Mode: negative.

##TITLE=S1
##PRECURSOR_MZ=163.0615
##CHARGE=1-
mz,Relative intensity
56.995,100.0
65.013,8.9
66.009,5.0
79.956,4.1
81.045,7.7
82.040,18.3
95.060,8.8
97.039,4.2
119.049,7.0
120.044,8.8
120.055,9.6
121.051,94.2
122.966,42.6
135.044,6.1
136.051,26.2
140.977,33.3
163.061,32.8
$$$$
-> Best ion formula, uncertain: C7H7N4O-. This spectrum alone may not be enough to confirm it. The spectrum may be mixed. Observed at 2.6 min. Collision energy 35.

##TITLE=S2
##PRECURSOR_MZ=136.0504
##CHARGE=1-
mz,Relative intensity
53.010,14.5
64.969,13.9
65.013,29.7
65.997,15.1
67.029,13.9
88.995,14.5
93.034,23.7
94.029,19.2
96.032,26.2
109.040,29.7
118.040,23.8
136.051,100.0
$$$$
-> Best ion formula, uncertain: C6H6N3O-. This scan alone may not settle the call. Observed at 2.6 min. Collision energy 35.

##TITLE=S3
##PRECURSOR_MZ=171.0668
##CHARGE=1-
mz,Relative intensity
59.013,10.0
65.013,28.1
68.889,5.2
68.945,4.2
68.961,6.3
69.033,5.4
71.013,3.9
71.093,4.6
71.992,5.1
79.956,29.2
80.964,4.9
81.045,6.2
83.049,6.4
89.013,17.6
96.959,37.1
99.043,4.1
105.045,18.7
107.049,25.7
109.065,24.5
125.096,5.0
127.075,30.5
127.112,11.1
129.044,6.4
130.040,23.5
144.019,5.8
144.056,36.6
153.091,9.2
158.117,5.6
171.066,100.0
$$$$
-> Best ion formula, uncertain: C8H11O4-. This spectrum alone may not be enough to confirm it. The spectrum may be mixed. Observed at 2.6 min. Collision energy 35.

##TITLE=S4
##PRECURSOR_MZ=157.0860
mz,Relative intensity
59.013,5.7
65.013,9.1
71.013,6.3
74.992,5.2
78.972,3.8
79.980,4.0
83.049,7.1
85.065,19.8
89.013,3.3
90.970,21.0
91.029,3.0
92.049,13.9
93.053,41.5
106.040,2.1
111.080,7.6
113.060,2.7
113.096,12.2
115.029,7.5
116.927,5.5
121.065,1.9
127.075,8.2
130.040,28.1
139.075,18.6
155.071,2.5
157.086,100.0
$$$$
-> Best ion formula, uncertain: C8H13O3-. Possibly formed in the source. Observed at 2.6 min. Collision energy 35.

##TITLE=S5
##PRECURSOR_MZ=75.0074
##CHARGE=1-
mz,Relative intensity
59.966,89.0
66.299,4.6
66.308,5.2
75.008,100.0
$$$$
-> Likely inorganic or metal-containing ion. This scan alone may not settle the call. Observed at 2.7 min. Collision energy 35.

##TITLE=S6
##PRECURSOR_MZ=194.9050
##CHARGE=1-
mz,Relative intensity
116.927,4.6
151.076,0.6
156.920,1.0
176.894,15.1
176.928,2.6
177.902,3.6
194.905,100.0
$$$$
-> Likely inorganic or metal-containing ion. Observed at 2.7 min. Collision energy 35.

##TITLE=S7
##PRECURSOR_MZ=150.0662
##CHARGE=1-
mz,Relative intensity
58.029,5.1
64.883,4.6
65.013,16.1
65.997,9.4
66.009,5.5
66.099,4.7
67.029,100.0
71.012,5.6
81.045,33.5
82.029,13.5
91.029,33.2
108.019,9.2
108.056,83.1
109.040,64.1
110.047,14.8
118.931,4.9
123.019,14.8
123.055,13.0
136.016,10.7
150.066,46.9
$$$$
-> Losses from the precursor: HCN to 123.055, C2H2O to 108.056. Observed at 2.7 min. Collision energy 35.

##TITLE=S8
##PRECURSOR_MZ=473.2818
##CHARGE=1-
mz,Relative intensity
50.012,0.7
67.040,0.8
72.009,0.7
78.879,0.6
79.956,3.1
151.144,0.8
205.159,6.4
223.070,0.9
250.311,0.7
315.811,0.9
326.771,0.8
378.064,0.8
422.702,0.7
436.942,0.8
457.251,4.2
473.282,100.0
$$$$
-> Best ion formula, uncertain: C28H42O4P-. This scan alone may not settle the call. Observed at 2.8 min. Collision energy 35.
Ranked candidates for C28H43O4P [M-H]-: bis(3,5-ditert-butyl-4-hydroxyphenyl)phosphinic acid, CC(C)(C)c1cc(P(=O)(O)c2cc(C(C)(C)C)c(O)c(C(C)(C)C)c2)cc(C(C)(C)C)c1O, p=0.23; bis(2,4-ditert-butylphenyl) hydrogen phosphate, CC(C)(C)c1ccc(OP(=O)(O)Oc2ccc(C(C)(C)C)cc2C(C)(C)C)c(C(C)(C)C)c1, p=0.10; CC(C)(C)CC(C)(C)c1ccc(OP(=O)(O)Oc2ccc(C(C)(C)CC(C)(C)C)cc2)cc1, p=0.04; other, p=0.63
Peak assignments: m/z 473.282 C28H42O4P- precursor; m/z 457.251 C27H38O4P-; m/z 205.159 C14H21O-

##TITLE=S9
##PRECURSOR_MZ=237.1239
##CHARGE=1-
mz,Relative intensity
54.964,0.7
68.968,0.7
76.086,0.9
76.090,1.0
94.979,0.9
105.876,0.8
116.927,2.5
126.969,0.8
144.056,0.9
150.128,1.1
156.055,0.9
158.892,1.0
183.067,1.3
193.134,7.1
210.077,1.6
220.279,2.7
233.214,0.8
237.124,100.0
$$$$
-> Ion formula C12H17N2O3-; adduct and structure open. This scan alone may not settle the call. Observed at 2.8 min. Collision energy 35.

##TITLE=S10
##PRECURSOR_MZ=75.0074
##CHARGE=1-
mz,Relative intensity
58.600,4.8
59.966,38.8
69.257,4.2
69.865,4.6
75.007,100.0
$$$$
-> Likely inorganic or metal-containing ion. This scan alone may not settle the call. Observed at 2.8 min. Collision energy 35.

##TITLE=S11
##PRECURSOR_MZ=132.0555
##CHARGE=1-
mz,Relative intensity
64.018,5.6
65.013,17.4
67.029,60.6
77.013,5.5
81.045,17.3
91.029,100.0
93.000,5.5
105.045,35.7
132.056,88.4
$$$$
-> Best ion formula, uncertain: C7H6N3-. This spectrum alone may not be enough to confirm it. Observed at 2.9 min. Collision energy 35.

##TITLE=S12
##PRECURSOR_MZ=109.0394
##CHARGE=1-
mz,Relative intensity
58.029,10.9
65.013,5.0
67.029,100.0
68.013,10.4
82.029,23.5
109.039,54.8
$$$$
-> Losses from the precursor: HCN to 82.029, C2H2O to 67.029. Observed at 2.9 min. Collision energy 35.

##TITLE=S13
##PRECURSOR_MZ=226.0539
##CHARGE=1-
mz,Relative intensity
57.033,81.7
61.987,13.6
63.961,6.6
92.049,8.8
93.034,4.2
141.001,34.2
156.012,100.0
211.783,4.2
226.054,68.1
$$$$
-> Ion formula C10H12NO3S-; adduct and structure open. Observed at 2.9 min. Collision energy 35.

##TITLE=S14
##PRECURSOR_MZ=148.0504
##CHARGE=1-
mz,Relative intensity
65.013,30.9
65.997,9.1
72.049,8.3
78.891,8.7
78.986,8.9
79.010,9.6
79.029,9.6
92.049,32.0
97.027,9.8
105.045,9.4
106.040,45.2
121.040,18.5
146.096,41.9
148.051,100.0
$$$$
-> Losses from the precursor: HCN to 121.040, C2H2O to 106.040, HNCO to 105.045. Observed at 3.0 min. Collision energy 35.

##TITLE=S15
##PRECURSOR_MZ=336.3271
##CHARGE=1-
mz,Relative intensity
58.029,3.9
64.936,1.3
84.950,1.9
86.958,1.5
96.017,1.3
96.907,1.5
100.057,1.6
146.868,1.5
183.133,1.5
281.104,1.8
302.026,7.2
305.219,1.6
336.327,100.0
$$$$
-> Best ion formula, uncertain: C22H42NO-. This scan alone may not settle the call. Observed at 3.0 min. Collision energy 35.

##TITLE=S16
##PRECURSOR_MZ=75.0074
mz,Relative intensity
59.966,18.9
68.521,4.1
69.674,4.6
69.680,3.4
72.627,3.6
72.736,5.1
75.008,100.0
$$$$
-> Likely inorganic or metal-containing ion. This scan alone may not settle the call. Observed at 3.1 min. Collision energy 35.

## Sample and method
Instrument: Q Exactive
This injection: setting: Puget Sound seawater, 8 m depth, summer; latitude and longitude as deposited: 48.15 N, 123.01 W; material: marine particulate matter on filter; dose: 90 nM; method: HILIC negative mode DDA; treatment: 13C7,15N-labelled homarine; time: 96 hours
Project: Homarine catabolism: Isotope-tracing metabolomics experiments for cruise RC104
